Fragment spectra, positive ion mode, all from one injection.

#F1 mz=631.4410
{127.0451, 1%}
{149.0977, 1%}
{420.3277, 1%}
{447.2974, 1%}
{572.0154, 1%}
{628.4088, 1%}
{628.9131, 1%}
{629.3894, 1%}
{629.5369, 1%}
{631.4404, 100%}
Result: Best ion formula, uncertain: C32H64NaO10+. A better scan would help confirm this. Eluted at 442 s.

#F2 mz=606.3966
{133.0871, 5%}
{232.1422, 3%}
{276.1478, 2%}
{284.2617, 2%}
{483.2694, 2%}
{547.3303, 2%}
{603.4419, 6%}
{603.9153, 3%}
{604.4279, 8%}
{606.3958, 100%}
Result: Not annotated. Eluted at 446 s.

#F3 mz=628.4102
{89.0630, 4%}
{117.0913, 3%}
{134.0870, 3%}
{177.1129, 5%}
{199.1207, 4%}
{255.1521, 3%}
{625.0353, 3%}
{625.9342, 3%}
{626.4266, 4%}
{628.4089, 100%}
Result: Best ion formula, uncertain: C30H62NO10S+. A better scan would help confirm this. Eluted at 446 s.

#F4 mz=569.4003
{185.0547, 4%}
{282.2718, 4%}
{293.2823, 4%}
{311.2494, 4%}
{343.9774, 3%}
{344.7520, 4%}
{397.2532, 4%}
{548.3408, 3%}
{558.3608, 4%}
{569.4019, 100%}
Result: Best ion formula, uncertain: C30H58NaO8+. A better scan would help confirm this. Eluted at 451 s.

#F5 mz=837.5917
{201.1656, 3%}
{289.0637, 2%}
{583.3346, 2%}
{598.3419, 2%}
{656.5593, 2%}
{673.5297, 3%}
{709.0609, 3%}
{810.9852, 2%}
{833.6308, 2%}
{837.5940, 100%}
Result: Best ion formula, uncertain: C42H86NaO14+. Another ion of the same compound would help confirm this. Eluted at 455 s.

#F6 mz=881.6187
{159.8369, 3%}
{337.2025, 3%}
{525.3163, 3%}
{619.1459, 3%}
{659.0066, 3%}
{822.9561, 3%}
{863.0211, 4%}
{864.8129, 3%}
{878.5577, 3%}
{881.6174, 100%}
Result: Best ion formula, uncertain: C44H90NaO15+. Another ion of the same compound would help confirm this. Eluted at 455 s.

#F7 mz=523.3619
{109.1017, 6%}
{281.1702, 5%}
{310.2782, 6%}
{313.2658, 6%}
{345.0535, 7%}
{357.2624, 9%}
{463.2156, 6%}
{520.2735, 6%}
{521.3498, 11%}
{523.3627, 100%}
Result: Best ion formula, uncertain: C28H52NaO7+. A better scan would help confirm this. Eluted at 455 s.

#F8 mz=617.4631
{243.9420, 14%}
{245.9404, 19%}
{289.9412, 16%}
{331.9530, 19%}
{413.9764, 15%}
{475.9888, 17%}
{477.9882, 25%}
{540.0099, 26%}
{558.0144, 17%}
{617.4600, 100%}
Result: Best ion formula, uncertain: C32H66NaO9+. Another ion of the same compound would help confirm this. Some main peaks are unassigned, so the spectrum may be mixed. Eluted at 464 s.

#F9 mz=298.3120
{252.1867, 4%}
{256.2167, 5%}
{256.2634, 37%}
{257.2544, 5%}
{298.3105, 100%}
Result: C19H40NO+; most likely C19H39NO as [M+H]+. No structure assigned. A better scan would help confirm this. Confidence 0.88. Eluted at 468 s.
Peak assignments: 298.3105: C19H40NO+ (precursor) | 256.2634: C16H34NO+ (C3H6 lost)
Candidates for C19H39NO [M+H]+, with the chance of each: Palmitoylisopropylamide, CCCCCCCCCCCCCCCC(=O)NC(C)C, p=30% | Hexadecanoic acid propylamide, CCCCCCCCCCCCCCCC(=O)NCCC, p=3% | not listed, p=67%

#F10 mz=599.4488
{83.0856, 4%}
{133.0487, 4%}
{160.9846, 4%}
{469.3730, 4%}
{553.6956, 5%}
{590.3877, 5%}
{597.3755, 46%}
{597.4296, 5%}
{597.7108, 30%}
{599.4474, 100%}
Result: By mass alone: 83.0856 C6H11+. Eluted at 470 s.

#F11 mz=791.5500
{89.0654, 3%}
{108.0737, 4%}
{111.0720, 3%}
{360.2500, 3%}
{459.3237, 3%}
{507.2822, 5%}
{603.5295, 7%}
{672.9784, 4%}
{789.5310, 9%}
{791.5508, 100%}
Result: Best ion formula, uncertain: C41H80N2O10P+. A better scan would help confirm this. Eluted at 472 s.

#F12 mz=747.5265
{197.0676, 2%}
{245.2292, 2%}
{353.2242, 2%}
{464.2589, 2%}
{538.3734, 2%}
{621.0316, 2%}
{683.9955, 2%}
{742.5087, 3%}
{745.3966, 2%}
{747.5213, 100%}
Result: Best ion formula, uncertain: C38H76NaO12+. A better scan would help confirm this. Eluted at 472 s.

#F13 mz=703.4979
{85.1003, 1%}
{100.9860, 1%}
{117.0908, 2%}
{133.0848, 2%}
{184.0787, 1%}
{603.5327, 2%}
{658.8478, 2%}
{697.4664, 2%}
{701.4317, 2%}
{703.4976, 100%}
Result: Best ion formula, uncertain: C36H72NaO11+. A better scan would help confirm this. Eluted at 474 s.

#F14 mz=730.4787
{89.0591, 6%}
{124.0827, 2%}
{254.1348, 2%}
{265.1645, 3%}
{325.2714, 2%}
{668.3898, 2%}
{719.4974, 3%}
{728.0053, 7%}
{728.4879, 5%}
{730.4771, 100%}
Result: By mass alone: 89.0591 C4H9O2+. Commonly read as 89.0591 (polyethylene glycol unit), though other structures fit. Eluted at 475 s.

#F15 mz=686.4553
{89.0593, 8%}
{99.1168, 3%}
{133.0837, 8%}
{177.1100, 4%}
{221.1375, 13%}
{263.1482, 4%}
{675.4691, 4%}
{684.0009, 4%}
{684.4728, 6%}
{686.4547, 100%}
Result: By mass alone: 99.1168 C7H15+, 89.0593 C4H9O2+. Commonly read as 89.0593 (polyethylene glycol unit), though other structures fit. Eluted at 475 s.
